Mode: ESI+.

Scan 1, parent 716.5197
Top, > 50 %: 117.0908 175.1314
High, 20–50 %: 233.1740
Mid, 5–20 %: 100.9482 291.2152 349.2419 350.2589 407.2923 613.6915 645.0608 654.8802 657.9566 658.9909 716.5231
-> Ion formula probably C36H75O13+. The selected precursor is its M+1 isotope peak. (p = 0.61). Eluted at 5.6 min.

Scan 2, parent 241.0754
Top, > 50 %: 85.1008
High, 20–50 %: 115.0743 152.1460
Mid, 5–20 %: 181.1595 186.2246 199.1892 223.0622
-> Formula candidates: C8H17O6S+ 0.33. By mass alone: 85.1008 C6H13+. Eluted at 8.2 min.

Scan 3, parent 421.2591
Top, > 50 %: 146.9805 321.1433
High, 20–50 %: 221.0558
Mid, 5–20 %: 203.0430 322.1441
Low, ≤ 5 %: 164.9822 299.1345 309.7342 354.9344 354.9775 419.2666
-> Ion formula probably C24H37O6+. This spectrum alone may not be enough to confirm it. Eluted at 10.0 min.

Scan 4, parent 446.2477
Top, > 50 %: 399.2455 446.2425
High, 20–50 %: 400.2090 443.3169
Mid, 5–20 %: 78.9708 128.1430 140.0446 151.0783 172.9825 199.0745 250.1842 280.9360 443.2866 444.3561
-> By mass alone: 140.0446 C5H6N3O2+, 128.1430 C8H18N+. Eluted at 10.4 min.

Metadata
Source given for the study: Homo sapiens
Mass spectrometer: maXis
Study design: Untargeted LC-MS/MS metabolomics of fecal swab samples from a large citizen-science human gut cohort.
Study: AmericanGut3K dataset
